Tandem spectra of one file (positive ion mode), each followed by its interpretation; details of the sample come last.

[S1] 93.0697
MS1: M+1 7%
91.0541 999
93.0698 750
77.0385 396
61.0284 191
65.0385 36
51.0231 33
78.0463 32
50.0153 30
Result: Tentative composition C7H9+. RT 248 s. Energy setting: 60.

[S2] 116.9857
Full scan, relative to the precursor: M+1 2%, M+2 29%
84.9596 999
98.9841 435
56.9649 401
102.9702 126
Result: Reads as inorganic or metal-containing ion. RT 247 s. Energy setting: 60.

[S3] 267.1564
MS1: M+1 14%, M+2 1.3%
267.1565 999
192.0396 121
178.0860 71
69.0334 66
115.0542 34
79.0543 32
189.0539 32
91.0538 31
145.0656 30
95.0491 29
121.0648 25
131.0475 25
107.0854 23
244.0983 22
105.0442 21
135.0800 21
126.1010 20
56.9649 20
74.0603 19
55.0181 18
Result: The ion is C13H24NaO4+. Another ion of the same compound would help confirm this. RT 230 s. Energy setting: 60.

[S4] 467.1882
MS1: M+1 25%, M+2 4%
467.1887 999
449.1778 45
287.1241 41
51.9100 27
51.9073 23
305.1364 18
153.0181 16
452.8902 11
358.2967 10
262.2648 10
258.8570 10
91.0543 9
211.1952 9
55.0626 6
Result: C21H32NaO10+; most likely C21H32O10 as [M+Na]+. No structure assigned. RT 240 s. Energy setting: 60.

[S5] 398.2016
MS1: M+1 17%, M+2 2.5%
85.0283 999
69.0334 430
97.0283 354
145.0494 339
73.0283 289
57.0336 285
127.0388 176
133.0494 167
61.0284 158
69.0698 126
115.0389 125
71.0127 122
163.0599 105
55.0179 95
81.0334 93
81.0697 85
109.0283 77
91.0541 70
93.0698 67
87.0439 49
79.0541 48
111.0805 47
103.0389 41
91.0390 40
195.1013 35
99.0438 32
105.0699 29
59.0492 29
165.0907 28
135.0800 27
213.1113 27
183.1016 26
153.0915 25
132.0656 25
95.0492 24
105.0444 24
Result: [M+NH4]+ of C16H28O10; a weak lead is C=C(C)CCOC1OC(COC2OCC(O)C(O)C2O)C(O)C(O)C1O or something close to it. Likely class: Fatty Acyls. RT 250 s. Energy setting: 60.
Fragment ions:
- 55.0179 C3H3O+
- 57.0336 C3H5O+
- 61.0284 C2H5O2+
- 69.0334 C4H5O+
- 69.0698 C5H9+
- 71.0127 C3H3O2+
- 73.0283 C3H5O2+
- 79.0541 C6H7+
- 81.0334 C5H5O+
- 81.0697 C6H9+
- 85.0283 C4H5O2+
- 87.0439 C4H7O2+
- 91.0541 C7H7+
- 93.0698 C7H9+
- 97.0283 C5H5O2+
- 103.0389 C4H7O3+
- 109.0283 C6H5O2+
- 111.0805 C7H11O+
- 115.0389 C5H7O3+
- 127.0388 C6H7O3+
- 133.0494 C5H9O4+
- 145.0494 C6H9O4+
- 163.0599 C6H11O5+

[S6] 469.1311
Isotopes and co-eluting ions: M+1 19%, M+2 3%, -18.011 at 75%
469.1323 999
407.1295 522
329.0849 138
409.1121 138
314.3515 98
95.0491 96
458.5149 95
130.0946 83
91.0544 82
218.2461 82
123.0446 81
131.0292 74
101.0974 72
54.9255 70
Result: Tentative composition C19H26NaO12+. RT 241 s. Energy setting: 60.

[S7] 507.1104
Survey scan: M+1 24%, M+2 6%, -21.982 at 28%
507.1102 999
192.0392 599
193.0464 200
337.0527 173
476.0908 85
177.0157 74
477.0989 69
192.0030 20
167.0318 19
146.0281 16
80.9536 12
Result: [M+Na]+ of C21H24O13; a weak lead is COc1cc(O)cc(OC)c1OC1OC(COC(=O)c2cc(O)c(O)c(O)c2)C(O)C(O)C1O or something close to it. Likely class: Organooxygen compounds. RT 230 s. Energy setting: 60.
Fragment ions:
- 177.0157 C7H6NaO4+
- 192.0392 C8H9NaO4+•
- 193.0464 C8H10NaO4+
- 337.0527 C13H14NaO9+
- 476.0908 C20H21NaO12+•
- 477.0989 C20H22NaO12+
- 507.1102 C21H24NaO13+ precursor

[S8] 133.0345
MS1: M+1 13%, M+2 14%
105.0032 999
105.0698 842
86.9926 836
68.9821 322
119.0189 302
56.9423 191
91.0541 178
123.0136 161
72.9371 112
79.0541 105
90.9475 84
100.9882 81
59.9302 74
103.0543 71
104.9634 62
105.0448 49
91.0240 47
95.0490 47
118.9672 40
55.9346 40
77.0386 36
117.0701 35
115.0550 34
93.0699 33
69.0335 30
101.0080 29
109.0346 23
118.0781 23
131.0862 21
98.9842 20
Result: Probably not a sample metabolite as such: magnesium adduct ion, MgC3H9O4+. RT 245 s. Energy setting: 60.

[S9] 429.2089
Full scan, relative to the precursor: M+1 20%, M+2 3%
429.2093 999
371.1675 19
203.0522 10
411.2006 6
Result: Tentative composition C19H34NaO9+. RT 239 s. Energy setting: 60.
Fragment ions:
- 203.0522 C6H12NaO6+
- 371.1675 C16H28NaO8+
- 429.2093 C19H34NaO9+ precursor

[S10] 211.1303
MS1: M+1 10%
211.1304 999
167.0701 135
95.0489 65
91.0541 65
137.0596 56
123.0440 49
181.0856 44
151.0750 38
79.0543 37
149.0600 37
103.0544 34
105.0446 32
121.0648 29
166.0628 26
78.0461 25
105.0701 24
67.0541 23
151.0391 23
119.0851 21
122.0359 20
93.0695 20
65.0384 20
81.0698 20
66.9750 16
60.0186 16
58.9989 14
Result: Tentative composition C10H20NaO3+. RT 244 s. Energy setting: 60.

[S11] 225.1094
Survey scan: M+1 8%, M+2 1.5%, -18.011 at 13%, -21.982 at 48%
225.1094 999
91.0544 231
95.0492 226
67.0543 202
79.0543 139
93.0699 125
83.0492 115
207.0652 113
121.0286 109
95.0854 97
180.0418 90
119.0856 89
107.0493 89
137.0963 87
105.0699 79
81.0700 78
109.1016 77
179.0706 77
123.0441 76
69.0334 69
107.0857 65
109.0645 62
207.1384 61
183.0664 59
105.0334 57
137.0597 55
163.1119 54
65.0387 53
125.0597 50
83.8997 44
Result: Tentative composition C10H18NaO4+. This spectrum alone may not be enough to confirm it. RT 237 s. Energy setting: 60.
Fragment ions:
- 65.0387 C5H5+
- 67.0543 C5H7+
- 69.0334 C4H5O+
- 79.0543 C6H7+
- 81.0700 C6H9+
- 83.0492 C5H7O+
- 91.0544 C7H7+
- 93.0699 C7H9+
- 95.0492 C6H7O+
- 95.0854 C7H11+
- 105.0334 C7H5O+
- 105.0699 C8H9+
- 107.0493 C7H7O+
- 107.0857 C8H11+
- 109.0645 C7H9O+
- 109.1016 C8H13+
- 119.0856 C9H11+
- 123.0441 C7H7O2+
- 125.0597 C7H9O2+
- 137.0597 C8H9O2+
- 137.0963 C9H13O+
- 225.1094 C10H18NaO4+ precursor

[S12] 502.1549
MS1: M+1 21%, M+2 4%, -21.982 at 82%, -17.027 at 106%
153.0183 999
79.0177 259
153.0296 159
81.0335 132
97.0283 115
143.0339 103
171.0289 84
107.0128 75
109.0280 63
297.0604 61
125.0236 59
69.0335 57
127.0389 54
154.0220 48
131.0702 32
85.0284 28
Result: [M+NH4]+ of C21H24O13; a weak lead is COc1cc(O)cc(OC)c1OC1OC(COC(=O)c2cc(O)c(O)c(O)c2)C(O)C(O)C1O or something close to it. RT 232 s. Energy setting: 60.
Fragment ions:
- 69.0335 C4H5O+
- 79.0177 C5H3O+
- 81.0335 C5H5O+
- 97.0283 C5H5O2+
- 109.0280 C6H5O2+
- 125.0236 C6H5O3+
- 127.0389 C6H7O3+
- 143.0339 C6H7O4+
- 153.0183 C7H5O4+
- 171.0289 C7H7O5+
- 297.0604 C13H13O8+

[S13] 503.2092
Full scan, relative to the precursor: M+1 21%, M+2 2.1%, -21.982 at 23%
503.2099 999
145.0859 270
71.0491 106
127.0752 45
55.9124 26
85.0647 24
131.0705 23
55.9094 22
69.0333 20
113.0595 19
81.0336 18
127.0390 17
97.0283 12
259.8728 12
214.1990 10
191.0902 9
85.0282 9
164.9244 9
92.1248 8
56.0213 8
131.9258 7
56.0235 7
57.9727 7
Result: Small ions: 145.0859 C7H13O3+, 131.0705 C6H11O3+, 127.0752 C7H11O2+, 127.0390 C6H7O3+, 113.0595 C6H9O2+, 85.0647 C5H9O+, 81.0336 C5H5O+, 71.0491 C4H7O+, 69.0333 C4H5O+. Candidate ion formulas, none certain: C21H36NaO12+ (score 0.45, explains 69%); C27H35O7S+ (score 0.14, explains 69%). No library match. RT 255 s. Energy setting: 60.

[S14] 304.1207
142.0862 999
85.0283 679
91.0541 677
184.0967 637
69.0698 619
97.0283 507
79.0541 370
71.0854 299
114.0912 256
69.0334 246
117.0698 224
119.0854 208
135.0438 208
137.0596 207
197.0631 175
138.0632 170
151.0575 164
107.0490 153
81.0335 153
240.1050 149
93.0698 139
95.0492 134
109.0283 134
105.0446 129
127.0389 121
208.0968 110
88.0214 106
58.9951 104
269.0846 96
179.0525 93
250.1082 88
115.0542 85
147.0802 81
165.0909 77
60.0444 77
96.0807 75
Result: Tentative composition C13H22NO5S+. The spectrum may be mixed. RT 230 s. Energy setting: 60.
Fragment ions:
- 58.9951 C2H3S+
- 60.0444 C2H6NO+
- 69.0334 C4H5O+
- 69.0698 C5H9+
- 71.0854 C5H11+
- 79.0541 C6H7+
- 81.0335 C5H5O+
- 85.0283 C4H5O2+
- 88.0214 C3H6NS+
- 91.0541 C7H7+
- 93.0698 C7H9+
- 95.0492 C6H7O+
- 96.0807 C6H10N+
- 97.0283 C5H5O2+
- 107.0490 C7H7O+
- 109.0283 C6H5O2+
- 114.0912 C6H12NO+
- 115.0542 C9H7+
- 117.0698 C9H9+
- 119.0854 C9H11+
- 127.0389 C6H7O3+
- 135.0438 C8H7O2+
- 137.0596 C8H9O2+
- 142.0862 C7H12NO2+
- 147.0802 C10H11O+
- 151.0575 C9H11S+
- 165.0909 C10H13O2+
- 179.0525 C10H11OS+
- 184.0967 C9H14NO3+
- 197.0631 C10H13O2S+
- 208.0968 C11H14NO3+
- 240.1050 C12H18NO2S+
- 269.0846 C13H17O4S+

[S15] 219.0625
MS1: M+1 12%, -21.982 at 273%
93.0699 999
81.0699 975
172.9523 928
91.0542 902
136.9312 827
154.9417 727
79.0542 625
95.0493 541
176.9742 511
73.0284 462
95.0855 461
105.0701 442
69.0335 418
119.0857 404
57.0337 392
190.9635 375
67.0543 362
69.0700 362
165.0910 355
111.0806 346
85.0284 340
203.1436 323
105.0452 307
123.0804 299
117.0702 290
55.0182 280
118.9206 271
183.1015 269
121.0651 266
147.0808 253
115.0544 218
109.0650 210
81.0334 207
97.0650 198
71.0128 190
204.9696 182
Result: Tentatively beta-Hydroxypropiovanillone, COc1cc(C(=O)CCO)ccc1O (C10H12O4, [M+Na]+). Another ion of the same compound would help confirm this. RT 252 s. Energy setting: 60.
Fragment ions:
- 55.0182 C3H3O+
- 57.0337 C3H5O+
- 67.0543 C5H7+
- 69.0335 C4H5O+
- 69.0700 C5H9+
- 71.0128 C3H3O2+
- 73.0284 C3H5O2+
- 79.0542 C6H7+
- 81.0334 C5H5O+
- 81.0699 C6H9+
- 85.0284 C4H5O2+
- 91.0542 C7H7+
- 93.0699 C7H9+
- 95.0493 C6H7O+
- 95.0855 C7H11+
- 97.0650 C6H9O+
- 105.0701 C8H9+
- 109.0650 C7H9O+
- 111.0806 C7H11O+
- 115.0544 C9H7+
- 117.0702 C9H9+
- 121.0651 C8H9O+
- 123.0804 C8H11O+

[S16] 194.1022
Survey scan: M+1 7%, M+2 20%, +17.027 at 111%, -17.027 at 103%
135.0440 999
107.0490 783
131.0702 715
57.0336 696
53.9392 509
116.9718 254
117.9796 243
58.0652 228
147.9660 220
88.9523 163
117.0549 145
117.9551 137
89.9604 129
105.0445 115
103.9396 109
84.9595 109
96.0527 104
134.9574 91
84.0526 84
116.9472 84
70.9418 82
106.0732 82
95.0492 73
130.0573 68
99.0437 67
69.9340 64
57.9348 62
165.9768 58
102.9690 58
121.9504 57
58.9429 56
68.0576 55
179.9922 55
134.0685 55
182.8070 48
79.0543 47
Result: The ion is C7H16NO5+. RT 242 s. Energy setting: 60.

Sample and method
Species: Quercus ilex
Mass spectrometer: Thermo Q Exactive Orbitrap
Time: day 12
Method: positive mode
Treatment: combined stress (P. cinnamomi inoculation plus drought)
Material: leaf
Run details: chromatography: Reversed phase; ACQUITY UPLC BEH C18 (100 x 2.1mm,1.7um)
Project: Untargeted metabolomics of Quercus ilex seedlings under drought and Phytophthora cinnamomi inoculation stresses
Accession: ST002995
